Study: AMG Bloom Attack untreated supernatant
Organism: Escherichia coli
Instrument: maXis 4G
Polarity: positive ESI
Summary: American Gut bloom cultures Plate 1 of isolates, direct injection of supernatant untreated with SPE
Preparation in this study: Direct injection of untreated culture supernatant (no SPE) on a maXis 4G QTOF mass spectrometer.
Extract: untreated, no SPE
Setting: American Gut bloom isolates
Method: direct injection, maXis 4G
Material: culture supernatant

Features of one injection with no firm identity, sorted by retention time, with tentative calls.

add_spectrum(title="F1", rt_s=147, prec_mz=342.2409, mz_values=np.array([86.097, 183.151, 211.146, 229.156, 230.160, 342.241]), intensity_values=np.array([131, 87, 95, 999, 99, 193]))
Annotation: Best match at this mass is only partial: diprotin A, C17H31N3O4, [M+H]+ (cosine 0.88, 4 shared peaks). Small ions: 86.097 C5H12N+.

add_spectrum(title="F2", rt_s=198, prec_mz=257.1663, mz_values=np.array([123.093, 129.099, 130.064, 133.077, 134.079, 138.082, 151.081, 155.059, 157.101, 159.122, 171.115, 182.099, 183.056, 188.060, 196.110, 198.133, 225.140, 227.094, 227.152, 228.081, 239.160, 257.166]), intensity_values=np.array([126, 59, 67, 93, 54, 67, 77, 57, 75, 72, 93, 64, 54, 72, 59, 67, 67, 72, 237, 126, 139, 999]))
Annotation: Precursor loses CH4O to 225.140. Small ions: 157.101 C12H13+.

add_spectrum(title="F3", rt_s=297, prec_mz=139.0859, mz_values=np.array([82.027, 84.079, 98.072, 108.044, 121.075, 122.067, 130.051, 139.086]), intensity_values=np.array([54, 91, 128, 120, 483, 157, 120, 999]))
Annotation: Tentative composition C7H11N2O+. This scan alone may not settle the call.

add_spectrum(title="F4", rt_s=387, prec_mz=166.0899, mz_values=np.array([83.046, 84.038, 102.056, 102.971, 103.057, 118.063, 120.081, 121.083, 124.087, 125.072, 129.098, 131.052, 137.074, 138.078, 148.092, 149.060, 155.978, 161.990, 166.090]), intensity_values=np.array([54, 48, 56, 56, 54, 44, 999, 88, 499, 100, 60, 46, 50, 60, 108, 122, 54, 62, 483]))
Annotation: No annotation.

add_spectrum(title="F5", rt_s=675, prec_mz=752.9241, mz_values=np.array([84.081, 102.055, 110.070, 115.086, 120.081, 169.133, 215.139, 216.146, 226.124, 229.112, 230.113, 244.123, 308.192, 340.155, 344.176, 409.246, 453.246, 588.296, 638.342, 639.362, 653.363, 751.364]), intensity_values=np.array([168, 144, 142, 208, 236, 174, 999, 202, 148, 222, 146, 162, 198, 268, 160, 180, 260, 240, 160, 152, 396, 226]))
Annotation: Small ions: 120.081 C8H10N+, 115.086 C5H11N2O+, 102.055 C4H8NO2+, 84.081 C5H10N+. Commonly read as 120.081 (phenylalanine immonium), 84.081 (lysine or pipecolate immonium), though other structures fit.

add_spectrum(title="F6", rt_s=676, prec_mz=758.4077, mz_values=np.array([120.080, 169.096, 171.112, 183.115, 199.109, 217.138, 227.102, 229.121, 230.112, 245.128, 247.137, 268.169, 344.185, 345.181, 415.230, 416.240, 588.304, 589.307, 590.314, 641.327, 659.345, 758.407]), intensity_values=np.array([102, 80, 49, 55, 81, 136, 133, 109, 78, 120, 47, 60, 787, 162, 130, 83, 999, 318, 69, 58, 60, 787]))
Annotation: Likely formula C37H55N7O10 ([M+H]+, ion C37H56N7O10+). Likely class: Carboxylic acids and derivatives.
Possible structures for C37H55N7O10 [M+H]+ (probability): CC(NC(=O)C(N)C(C)C)C(=O)N1CCCC1C(=O)NC(Cc1ccccc1)C(=O)N1CCCC1C(=O)NC(CCC(=O)O)C(=O)NC(C(=O)O)C(C)C (in silico), p=22% | none of these, p=78%
